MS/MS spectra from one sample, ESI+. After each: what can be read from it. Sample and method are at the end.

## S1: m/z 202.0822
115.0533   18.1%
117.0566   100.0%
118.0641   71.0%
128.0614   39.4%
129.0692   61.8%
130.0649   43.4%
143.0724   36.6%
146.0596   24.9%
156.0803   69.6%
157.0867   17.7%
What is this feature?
C12H12NO2+; most likely C12H11NO2 as [M+H]+. No structure assigned. Elutes at 2.5 min.
Assigned peaks: 115.0533 = C9H7+ (C3H5NO2 lost); 118.0641 = C8H8N+ (C4H4O2 lost); 129.0692 = C10H9+ (C2H3NO2 lost); 130.0649 = C9H8N+ (C3H4O2 lost); 146.0596 = C9H8NO+ (C3H4O lost); 156.0803 = C11H10N+ (CH2O2 lost)

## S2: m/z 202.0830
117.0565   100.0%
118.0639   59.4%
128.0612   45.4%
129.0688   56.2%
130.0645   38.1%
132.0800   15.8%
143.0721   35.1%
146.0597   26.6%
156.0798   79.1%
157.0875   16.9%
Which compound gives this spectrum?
C12H12NO2+; most likely C12H11NO2 as [M+H]+. No structure assigned. Elutes at 3.1 min.
Assigned peaks: 118.0639 = C8H8N+ (C4H4O2 lost); 129.0688 = C10H9+ (C2H3NO2 lost); 130.0645 = C9H8N+ (C3H4O2 lost); 132.0800 = C9H10N+ (C3H2O2 lost); 146.0597 = C9H8NO+ (C3H4O lost); 156.0798 = C11H10N+ (CH2O2 lost)

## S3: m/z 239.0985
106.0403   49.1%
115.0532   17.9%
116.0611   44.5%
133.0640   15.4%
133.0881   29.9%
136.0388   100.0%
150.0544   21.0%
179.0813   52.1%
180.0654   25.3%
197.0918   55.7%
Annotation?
Ranked ion formulas (unconfirmed): C11H15N2O4+ (94% of fragment height). If right, neutral C11H14N2O4, [M+H]+. Assuming C11H15N2O4+: main product ions: 197.0918 C9H13N2O3+, 180.0654 C9H10NO3+, 179.0813 C9H11N2O2+, 150.0544 C8H8NO2+, 136.0388 C7H6NO2+, 133.0640 C9H9O+, 115.0532 C9H7+. Elutes at 4.5 min.

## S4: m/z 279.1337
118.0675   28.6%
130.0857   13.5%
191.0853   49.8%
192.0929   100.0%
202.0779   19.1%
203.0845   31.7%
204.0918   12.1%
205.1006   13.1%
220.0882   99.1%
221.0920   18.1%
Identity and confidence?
Ranked ion formulas (unconfirmed): C11H23N2O4S+ (100% of fragment height). If right, neutral C11H22N2O4S, [M+H]+. Assuming C11H23N2O4S+: peaks explained: 205.1006 C8H17N2O2S+, 203.0845 C8H15N2O2S+, 191.0853 C7H15N2O2S+, 130.0857 C6H12NO2+, 118.0675 C5H12NS+. Elutes at 3.5 min.

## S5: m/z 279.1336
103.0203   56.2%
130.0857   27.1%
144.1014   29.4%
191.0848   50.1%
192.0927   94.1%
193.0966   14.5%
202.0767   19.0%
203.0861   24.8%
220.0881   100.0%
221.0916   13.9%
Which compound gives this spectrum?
Ranked ion formulas (unconfirmed): C11H23N2O4S+ (97% of fragment height). Elutes at 3.6 min.

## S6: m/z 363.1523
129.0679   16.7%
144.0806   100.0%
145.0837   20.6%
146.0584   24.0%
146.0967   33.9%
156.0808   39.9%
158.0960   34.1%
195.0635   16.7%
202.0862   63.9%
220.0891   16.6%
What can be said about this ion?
C18H23N2O6+; most likely C18H22N2O6 as [M+H]+. No structure assigned. This scan alone may not settle the call. Elutes at 2.7 min.
Assigned peaks: 129.0679 = C10H9+; 144.0806 = C10H10N+; 146.0584 = C9H8NO+; 146.0967 = C10H12N+; 156.0808 = C11H10N+; 158.0960 = C11H12N+; 195.0635 = C10H11O4+; 202.0862 = C12H12NO2+

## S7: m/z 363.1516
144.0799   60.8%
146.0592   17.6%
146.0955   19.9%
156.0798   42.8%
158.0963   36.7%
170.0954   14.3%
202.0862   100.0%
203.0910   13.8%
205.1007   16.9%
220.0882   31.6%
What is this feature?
C18H23N2O6+; most likely C18H22N2O6 as [M+H]+. No structure assigned. Elutes at 2.6 min.
Assigned peaks: 144.0799 = C10H10N+; 146.0592 = C9H8NO+; 146.0955 = C10H12N+; 156.0798 = C11H10N+; 158.0963 = C11H12N+; 170.0954 = C12H12N+; 202.0862 = C12H12NO2+; 205.1007 = C16H13+

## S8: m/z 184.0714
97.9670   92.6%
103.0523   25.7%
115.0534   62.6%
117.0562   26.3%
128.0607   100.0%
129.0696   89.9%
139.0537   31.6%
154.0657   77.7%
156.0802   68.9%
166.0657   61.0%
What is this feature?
Unknown. Elutes at 2.4 min.

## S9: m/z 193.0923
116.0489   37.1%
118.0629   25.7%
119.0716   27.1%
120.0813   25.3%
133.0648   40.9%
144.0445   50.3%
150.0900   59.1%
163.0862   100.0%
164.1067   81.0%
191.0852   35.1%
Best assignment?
No annotation. Elutes at 2.4 min.

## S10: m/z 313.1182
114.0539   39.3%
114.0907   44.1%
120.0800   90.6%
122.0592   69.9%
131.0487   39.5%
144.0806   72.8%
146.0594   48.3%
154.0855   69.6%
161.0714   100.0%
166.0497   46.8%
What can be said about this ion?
Ion formula probably C14H21N2O4S+. This scan alone may not settle the call. Elutes at 4.3 min.
Assigned peaks: 114.0539 = C5H8NO2+; 114.0907 = C6H12NO+; 120.0800 = C8H10N+; 122.0592 = C7H8NO+; 131.0487 = C9H7O+; 144.0806 = C10H10N+; 146.0594 = C9H8NO+; 154.0855 = C8H12NO2+; 161.0714 = C9H9N2O+; 166.0497 = C8H8NO3+

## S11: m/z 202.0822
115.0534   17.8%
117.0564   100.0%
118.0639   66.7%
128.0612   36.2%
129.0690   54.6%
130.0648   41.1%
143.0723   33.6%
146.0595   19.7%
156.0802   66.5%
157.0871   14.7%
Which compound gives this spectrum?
C12H12NO2+; most likely C12H11NO2 as [M+H]+. No structure assigned. Elutes at 2.6 min.
Assigned peaks: 115.0534 = C9H7+ (C3H5NO2 lost); 118.0639 = C8H8N+ (C4H4O2 lost); 129.0690 = C10H9+ (C2H3NO2 lost); 130.0648 = C9H8N+ (C3H4O2 lost); 146.0595 = C9H8NO+ (C3H4O lost); 156.0802 = C11H10N+ (CH2O2 lost)

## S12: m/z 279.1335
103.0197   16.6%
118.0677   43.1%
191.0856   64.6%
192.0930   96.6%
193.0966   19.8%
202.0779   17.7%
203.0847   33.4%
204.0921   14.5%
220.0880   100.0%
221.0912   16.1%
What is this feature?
Ranked ion formulas (unconfirmed): C11H23N2O4S+ (86% of fragment height). Elutes at 3.5 min.

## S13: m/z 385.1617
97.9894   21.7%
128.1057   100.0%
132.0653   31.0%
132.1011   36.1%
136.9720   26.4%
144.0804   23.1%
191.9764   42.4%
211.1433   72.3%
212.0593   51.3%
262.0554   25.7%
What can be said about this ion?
By mass alone: 144.0804 C10H10N+. Elutes at 4.1 min.

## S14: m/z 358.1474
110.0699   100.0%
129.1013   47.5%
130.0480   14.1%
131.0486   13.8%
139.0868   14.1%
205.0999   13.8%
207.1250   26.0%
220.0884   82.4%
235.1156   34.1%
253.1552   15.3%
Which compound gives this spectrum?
No annotation. Elutes at 3.4 min.

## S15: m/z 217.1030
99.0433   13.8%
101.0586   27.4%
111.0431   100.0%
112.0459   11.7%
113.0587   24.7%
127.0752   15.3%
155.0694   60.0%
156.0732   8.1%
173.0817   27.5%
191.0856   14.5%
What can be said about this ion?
Likely Azimexon, CC(C)(N1CC1C#N)N1CC1C(N)=O or a close isomer (C9H14N4O, [M+Na]+). Elutes at 4.6 min.
Possible structures for C9H14N4O [M+Na]+ (probability): Azimexon, CC(C)(N1CC1C#N)N1CC1C(N)=O (35%); something else (65%)

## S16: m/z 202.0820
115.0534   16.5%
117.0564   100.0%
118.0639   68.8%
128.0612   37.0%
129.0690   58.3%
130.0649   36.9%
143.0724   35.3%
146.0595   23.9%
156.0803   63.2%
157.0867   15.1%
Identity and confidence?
C12H12NO2+; most likely C12H11NO2 as [M+H]+. No structure assigned. Elutes at 2.8 min.
Assigned peaks: 115.0534 = C9H7+ (C3H5NO2 lost); 118.0639 = C8H8N+ (C4H4O2 lost); 129.0690 = C10H9+ (C2H3NO2 lost); 130.0649 = C9H8N+ (C3H4O2 lost); 146.0595 = C9H8NO+ (C3H4O lost); 156.0803 = C11H10N+ (CH2O2 lost)

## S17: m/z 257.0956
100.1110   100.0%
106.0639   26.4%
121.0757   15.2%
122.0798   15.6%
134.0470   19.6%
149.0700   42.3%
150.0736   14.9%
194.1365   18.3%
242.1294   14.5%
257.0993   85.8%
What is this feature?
By mass alone: 122.0798 C4H12NO3+, 100.1110 C6H14N+. Elutes at 3.6 min.

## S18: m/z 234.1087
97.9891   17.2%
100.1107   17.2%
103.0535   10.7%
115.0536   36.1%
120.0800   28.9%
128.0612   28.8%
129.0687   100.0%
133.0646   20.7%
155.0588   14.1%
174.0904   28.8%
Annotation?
By mass alone: 100.1107 C6H14N+. Ranked ion formulas (unconfirmed): C13H16NO3+ (80% of fragment height). Elutes at 4.1 min.

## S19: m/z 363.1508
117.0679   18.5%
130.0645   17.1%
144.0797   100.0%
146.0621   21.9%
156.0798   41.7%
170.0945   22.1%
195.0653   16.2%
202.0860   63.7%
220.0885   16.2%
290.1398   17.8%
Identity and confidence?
C18H23N2O6+; most likely C18H22N2O6 as [M+H]+. No structure assigned. This scan alone may not settle the call. Elutes at 2.6 min.
Assigned peaks: 117.0679 = C9H9+; 130.0645 = C9H8N+; 144.0797 = C10H10N+; 156.0798 = C11H10N+; 170.0945 = C12H12N+; 195.0653 = C10H11O4+; 202.0860 = C12H12NO2+; 290.1398 = C16H20NO4+ (C2H3NO2 lost)

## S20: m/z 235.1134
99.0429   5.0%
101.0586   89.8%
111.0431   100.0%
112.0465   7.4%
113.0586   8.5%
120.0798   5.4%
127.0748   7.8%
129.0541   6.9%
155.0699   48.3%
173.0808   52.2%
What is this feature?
Ion formula probably C9H16N4NaO2+. This ion alone may not settle the call. Elutes at 3.8 min.
Assigned peaks: 101.0586 = C5H9O2+; 111.0431 = C6H7O2+; 113.0586 = C6H9O2+; 120.0798 = C8H10N+; 127.0748 = C7H11O2+

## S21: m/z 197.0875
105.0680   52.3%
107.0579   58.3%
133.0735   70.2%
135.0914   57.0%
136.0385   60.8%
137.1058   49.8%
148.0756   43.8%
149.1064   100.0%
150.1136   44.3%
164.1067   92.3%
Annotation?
Neutral losses: CH2O2 + H2O to 133.0735. Elutes at 4.6 min.

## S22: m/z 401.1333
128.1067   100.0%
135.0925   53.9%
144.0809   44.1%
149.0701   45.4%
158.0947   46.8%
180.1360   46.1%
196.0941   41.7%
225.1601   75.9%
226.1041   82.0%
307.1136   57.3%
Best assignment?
Ranked ion formulas (unconfirmed): C20H21N2O7+ (92% of fragment height). Elutes at 4.1 min.

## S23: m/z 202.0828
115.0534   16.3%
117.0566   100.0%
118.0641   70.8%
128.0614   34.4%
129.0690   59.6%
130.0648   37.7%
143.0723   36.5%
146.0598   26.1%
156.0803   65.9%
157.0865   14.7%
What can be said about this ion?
C12H12NO2+; most likely C12H11NO2 as [M+H]+. No structure assigned. Elutes at 2.5 min.
Assigned peaks: 115.0534 = C9H7+ (C3H5NO2 lost); 118.0641 = C8H8N+ (C4H4O2 lost); 129.0690 = C10H9+ (C2H3NO2 lost); 130.0648 = C9H8N+ (C3H4O2 lost); 146.0598 = C9H8NO+ (C3H4O lost); 156.0803 = C11H10N+ (CH2O2 lost)

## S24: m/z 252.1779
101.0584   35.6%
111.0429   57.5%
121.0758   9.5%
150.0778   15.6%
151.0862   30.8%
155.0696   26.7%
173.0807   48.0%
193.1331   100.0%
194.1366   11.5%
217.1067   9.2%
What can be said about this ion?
No confident match or formula. Elutes at 3.7 min.

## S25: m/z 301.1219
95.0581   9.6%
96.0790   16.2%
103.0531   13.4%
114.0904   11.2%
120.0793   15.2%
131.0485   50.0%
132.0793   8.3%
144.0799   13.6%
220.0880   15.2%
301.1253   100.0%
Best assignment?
No annotation. Elutes at 4.2 min.

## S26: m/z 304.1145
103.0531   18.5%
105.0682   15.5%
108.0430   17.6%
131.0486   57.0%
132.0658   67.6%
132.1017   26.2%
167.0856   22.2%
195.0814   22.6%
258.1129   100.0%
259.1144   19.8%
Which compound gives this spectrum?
Ion formula probably C16H18NO5+. Elutes at 4.0 min.
Assigned peaks: 103.0531 = C8H7+; 105.0682 = C8H9+; 108.0430 = C6H6NO+; 131.0486 = C9H7O+; 132.0658 = C5H10NO3+; 167.0856 = C13H11+; 195.0814 = C14H11O+; 258.1129 = C15H16NO3+ (CH2O2 lost)

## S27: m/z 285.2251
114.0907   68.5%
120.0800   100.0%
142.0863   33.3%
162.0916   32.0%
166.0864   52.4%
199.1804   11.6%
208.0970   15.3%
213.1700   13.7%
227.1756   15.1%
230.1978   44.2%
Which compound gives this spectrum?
Ranked ion formulas (unconfirmed): C14H29N4O2+ (61% of fragment height). Elutes at 4.6 min.

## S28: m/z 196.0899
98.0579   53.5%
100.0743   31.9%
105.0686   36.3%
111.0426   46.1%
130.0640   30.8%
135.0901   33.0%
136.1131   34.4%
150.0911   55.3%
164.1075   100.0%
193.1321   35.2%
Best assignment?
By mass alone: 136.1131 C9H14N+. Elutes at 3.9 min.

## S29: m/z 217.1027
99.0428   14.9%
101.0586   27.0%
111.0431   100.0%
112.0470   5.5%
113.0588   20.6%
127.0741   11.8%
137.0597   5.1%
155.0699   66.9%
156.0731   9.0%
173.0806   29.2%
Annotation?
Ranked ion formulas (unconfirmed): C8H18NaO5+ (80% of fragment height). Elutes at 3.7 min.

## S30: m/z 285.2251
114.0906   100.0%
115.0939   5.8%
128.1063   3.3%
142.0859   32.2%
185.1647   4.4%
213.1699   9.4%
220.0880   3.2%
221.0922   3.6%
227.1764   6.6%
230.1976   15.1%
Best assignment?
Ranked ion formulas (unconfirmed): C14H29N4O2+ (77% of fragment height). Elutes at 4.7 min.

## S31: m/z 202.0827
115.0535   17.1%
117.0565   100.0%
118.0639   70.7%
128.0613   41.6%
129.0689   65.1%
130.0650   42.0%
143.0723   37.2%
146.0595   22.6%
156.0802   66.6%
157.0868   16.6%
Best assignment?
C12H12NO2+; most likely C12H11NO2 as [M+H]+. No structure assigned. Elutes at 2.5 min.
Assigned peaks: 115.0535 = C9H7+ (C3H5NO2 lost); 118.0639 = C8H8N+ (C4H4O2 lost); 129.0689 = C10H9+ (C2H3NO2 lost); 130.0650 = C9H8N+ (C3H4O2 lost); 146.0595 = C9H8NO+ (C3H4O lost); 156.0802 = C11H10N+ (CH2O2 lost)

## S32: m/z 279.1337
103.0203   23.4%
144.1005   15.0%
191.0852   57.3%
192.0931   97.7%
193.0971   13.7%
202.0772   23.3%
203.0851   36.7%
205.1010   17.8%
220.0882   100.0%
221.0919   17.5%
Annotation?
Ranked ion formulas (unconfirmed): C11H23N2O4S+ (97% of fragment height). If right, neutral C11H22N2O4S, [M+H]+. Assuming C11H23N2O4S+: assigned ions: 205.1010 C8H17N2O2S+, 203.0851 C8H15N2O2S+, 191.0852 C7H15N2O2S+, 144.1005 C7H14NO2+, 103.0203 C4H7OS+. Elutes at 3.5 min.

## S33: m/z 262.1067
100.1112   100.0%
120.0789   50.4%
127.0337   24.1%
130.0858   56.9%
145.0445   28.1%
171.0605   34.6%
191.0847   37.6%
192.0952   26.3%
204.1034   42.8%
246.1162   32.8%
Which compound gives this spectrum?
By mass alone: 100.1112 C6H14N+. Elutes at 3.7 min.

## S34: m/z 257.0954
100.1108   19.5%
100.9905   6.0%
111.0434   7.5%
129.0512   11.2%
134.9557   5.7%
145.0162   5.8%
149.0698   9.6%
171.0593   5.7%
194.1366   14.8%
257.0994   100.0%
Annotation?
The ion at 129.0512 would be the monomer if this is a proton-bound dimer. By mass alone: 100.1108 C6H14N+. Elutes at 3.7 min.

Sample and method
Source: Photorhabdus or Xenorhabdus
MS platform: impact
Preparation in this study: Bacterial cultures grown in two media, extracted with methanol, analysed by LC-MS/MS on a Bruker impact qTOF.
Method: Bruker impact qTOF LC-MS/MS
Material: bacterial culture extract
Extract: methanol
Title: PhotoXeno Thai screen
Accession: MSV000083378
